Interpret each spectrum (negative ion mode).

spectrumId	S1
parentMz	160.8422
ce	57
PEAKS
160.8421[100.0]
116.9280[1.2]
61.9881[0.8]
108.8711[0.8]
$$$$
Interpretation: Reads as inorganic or metal-containing ion. This scan alone may not settle the call. Retention time: 5.6 min.

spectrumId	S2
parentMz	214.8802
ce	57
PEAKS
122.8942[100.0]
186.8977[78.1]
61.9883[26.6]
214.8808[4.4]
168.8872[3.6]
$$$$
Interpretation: Reads as inorganic or metal-containing ion. Retention time: 5.7 min.

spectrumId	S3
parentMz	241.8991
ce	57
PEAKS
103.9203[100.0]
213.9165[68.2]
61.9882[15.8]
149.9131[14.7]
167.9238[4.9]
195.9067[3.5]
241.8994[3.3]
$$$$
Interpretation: Reads as inorganic or metal-containing ion. Retention time: 5.7 min.

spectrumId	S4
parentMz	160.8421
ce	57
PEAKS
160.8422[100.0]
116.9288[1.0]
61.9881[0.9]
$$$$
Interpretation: Reads as inorganic or metal-containing ion. This scan alone may not settle the call. Retention time: 5.7 min.

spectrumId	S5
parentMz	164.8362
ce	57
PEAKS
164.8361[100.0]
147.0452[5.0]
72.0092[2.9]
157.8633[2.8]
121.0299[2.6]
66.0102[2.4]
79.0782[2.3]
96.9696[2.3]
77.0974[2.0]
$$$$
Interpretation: Reads as inorganic or metal-containing ion. This scan alone may not settle the call. Retention time: 5.7 min.

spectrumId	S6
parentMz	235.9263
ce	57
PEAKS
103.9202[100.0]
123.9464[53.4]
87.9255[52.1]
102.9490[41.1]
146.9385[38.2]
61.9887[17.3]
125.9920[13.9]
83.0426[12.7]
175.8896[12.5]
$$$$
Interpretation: Reads as inorganic or metal-containing ion. Retention time: 5.6 min.

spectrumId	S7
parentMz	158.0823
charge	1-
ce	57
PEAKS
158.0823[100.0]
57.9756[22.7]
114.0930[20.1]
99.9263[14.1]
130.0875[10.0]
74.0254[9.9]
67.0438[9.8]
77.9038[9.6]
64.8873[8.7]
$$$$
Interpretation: Likely formula C7H13NO3 ([M-H]-, ion C7H12NO3-). Retention time: 5.7 min.

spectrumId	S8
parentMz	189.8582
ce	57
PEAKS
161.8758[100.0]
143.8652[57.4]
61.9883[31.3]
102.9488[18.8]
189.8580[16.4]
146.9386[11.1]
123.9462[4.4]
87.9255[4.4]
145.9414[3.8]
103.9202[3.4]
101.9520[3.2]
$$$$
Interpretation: Reads as inorganic or metal-containing ion. Retention time: 5.6 min.

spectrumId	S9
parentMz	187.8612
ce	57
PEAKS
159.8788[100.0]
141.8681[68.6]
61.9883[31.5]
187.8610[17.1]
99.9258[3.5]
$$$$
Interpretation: Reads as inorganic or metal-containing ion. Retention time: 5.6 min.

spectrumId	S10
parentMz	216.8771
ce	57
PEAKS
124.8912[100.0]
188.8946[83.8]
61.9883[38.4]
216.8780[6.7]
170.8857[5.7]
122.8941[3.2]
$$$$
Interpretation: Reads as inorganic or metal-containing ion. Retention time: 5.6 min.

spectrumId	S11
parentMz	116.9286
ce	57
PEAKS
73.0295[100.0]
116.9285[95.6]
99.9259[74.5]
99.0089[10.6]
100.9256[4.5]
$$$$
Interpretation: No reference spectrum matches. Formula: undetermined. The spectrum may be mixed. Retention time: 5.6 min.

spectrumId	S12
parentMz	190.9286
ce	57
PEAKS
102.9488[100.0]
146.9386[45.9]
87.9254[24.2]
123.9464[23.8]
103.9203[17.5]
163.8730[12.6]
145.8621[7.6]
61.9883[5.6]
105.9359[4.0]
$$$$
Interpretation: Reads as inorganic or metal-containing ion. Retention time: 5.6 min.

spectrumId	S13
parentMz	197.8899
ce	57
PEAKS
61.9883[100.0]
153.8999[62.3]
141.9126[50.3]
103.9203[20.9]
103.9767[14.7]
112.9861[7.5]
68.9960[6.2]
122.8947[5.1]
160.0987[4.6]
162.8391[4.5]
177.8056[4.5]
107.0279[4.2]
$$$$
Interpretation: Reads as inorganic or metal-containing ion. Retention time: 5.6 min.

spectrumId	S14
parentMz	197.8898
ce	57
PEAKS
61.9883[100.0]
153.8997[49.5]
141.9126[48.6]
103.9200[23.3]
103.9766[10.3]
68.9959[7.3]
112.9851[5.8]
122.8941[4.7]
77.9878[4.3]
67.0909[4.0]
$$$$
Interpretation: Reads as inorganic or metal-containing ion. Retention time: 5.7 min.

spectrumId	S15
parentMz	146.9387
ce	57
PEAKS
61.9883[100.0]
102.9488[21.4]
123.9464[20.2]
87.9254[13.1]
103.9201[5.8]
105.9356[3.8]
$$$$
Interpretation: Reads as inorganic or metal-containing ion. The spectrum may be mixed. Retention time: 5.7 min.

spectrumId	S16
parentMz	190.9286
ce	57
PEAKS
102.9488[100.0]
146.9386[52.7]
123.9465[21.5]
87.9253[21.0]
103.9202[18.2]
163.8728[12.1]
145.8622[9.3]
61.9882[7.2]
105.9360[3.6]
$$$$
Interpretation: Reads as inorganic or metal-containing ion. Retention time: 5.7 min.

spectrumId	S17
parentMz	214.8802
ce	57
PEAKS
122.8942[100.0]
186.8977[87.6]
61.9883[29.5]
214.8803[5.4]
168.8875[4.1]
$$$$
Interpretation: Reads as inorganic or metal-containing ion. Retention time: 5.6 min.

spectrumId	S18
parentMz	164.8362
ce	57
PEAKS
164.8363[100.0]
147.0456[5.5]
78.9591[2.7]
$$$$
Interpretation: Reads as inorganic or metal-containing ion. This scan alone may not settle the call. Retention time: 5.6 min.

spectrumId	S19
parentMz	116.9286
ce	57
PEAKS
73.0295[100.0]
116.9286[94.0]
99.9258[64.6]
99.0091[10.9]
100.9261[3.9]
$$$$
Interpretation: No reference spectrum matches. Formula: undetermined. The spectrum may be mixed. Retention time: 5.7 min.

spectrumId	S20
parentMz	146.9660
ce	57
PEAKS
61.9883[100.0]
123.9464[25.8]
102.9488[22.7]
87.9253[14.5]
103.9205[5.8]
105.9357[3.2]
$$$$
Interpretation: Reads as inorganic or metal-containing ion. The spectrum may be mixed. Retention time: 5.7 min.

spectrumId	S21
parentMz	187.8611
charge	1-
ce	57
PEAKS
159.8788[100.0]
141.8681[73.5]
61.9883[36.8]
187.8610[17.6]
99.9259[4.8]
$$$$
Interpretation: Reads as inorganic or metal-containing ion. Retention time: 5.7 min.

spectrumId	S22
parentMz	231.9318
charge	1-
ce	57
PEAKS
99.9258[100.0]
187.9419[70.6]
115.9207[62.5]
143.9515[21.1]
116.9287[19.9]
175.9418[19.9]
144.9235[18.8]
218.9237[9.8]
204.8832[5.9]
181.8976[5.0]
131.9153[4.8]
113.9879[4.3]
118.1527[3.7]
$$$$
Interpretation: Reads as inorganic or metal-containing ion. Retention time: 5.6 min.

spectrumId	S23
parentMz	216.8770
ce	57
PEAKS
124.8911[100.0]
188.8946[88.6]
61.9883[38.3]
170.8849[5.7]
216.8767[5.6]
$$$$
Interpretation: Reads as inorganic or metal-containing ion. Retention time: 5.7 min.

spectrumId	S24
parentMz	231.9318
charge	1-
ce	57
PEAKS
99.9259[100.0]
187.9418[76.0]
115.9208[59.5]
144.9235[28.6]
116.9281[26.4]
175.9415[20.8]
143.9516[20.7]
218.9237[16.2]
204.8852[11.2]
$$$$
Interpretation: Reads as inorganic or metal-containing ion. Retention time: 5.7 min.

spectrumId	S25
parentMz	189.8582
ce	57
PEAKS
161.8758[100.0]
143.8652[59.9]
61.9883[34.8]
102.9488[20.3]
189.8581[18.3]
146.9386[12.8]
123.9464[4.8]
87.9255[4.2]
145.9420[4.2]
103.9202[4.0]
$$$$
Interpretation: Reads as inorganic or metal-containing ion. Retention time: 5.7 min.

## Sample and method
Species named by the depositors: Eggerthella lenta
Acquired on: Thermo Q Exactive HF hybrid Orbitrap
Sample metadata: sample: R_c_TP3i_1; chromatography: HILIC; ACQUITY UPLC BEH Amide (150 x 2.1mm,1.7um); time point: TP3
Title: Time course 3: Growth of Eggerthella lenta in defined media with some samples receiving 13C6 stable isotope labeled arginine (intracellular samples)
